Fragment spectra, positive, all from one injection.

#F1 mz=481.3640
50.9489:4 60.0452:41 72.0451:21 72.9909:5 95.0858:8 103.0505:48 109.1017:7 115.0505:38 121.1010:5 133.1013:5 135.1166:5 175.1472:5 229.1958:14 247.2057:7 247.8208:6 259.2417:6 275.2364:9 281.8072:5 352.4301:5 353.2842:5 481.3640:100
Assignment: By mass alone: 135.1166 C10H15+, 133.1013 C10H13+, 121.1010 C9H13+, 115.0505 C4H7N2O2+, 109.1017 C8H13+, 103.0505 C3H7N2O2+, 95.0858 C7H11+. Formula: undetermined. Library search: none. RT = 384 s

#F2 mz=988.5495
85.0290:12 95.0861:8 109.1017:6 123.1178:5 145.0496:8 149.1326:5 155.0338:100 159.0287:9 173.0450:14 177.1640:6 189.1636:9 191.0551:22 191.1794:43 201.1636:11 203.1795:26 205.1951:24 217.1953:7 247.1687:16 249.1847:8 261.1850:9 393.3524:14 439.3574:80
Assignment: By mass alone: 173.0450 C7H9O5+, 159.0287 C6H7O5+, 155.0338 C7H7O4+, 149.1326 C11H17+, 145.0496 C6H9O4+. Formula: undetermined. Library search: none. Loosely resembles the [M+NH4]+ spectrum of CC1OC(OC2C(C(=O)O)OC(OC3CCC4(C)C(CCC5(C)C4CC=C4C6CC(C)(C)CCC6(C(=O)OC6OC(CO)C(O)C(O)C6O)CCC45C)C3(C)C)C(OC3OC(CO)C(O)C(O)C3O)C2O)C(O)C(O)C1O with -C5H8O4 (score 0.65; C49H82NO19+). RT = 389 s

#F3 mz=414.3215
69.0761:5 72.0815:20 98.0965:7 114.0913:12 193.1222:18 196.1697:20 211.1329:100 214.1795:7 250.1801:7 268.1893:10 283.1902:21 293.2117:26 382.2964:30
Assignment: Mass differences fit CH4O to 382.2964. By mass alone: 114.0913 C6H12NO+, 98.0965 C6H12N+. Formula: undetermined. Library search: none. RT = 413 s

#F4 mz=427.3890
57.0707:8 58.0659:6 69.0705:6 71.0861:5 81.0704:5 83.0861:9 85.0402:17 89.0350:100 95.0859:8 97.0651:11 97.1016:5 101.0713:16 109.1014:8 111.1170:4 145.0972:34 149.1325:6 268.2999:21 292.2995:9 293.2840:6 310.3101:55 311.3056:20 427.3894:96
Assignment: Ion formula probably C25H51N2O3+. RT = 463 s.
Annotated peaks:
m/z 57.0707 C4H9+
m/z 58.0659 C3H8N+
m/z 69.0705 C5H9+
m/z 71.0861 C5H11+
m/z 81.0704 C6H9+
m/z 83.0861 C6H11+
m/z 85.0402 C3H5N2O+
m/z 89.0350 C2H5N2O2+
m/z 95.0859 C7H11+
m/z 97.0651 C6H9O+
m/z 97.1016 C7H13+
m/z 101.0713 C4H9N2O+
m/z 109.1014 C8H13+
m/z 111.1170 C8H15+
m/z 145.0972 C6H13N2O2+
m/z 149.1325 C11H17+
m/z 268.2999 C18H38N+ loss of C7H13NO3
m/z 292.2995 C20H38N+ loss of C5H13NO3
m/z 293.2840 C20H37O+ loss of C5H14N2O2
m/z 310.3101 C20H40NO+ loss of C5H11NO2
m/z 311.3056 C19H39N2O+ loss of C6H12O2
m/z 427.3894 precursor

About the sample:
Species: Praecereus saxicola
Acquired on: Orbitrap Fusion
Study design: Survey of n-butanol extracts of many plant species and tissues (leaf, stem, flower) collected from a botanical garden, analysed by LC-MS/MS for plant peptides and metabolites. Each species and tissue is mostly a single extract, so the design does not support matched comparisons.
Material: leaf
Setting: botanical garden, adult live plants
Project: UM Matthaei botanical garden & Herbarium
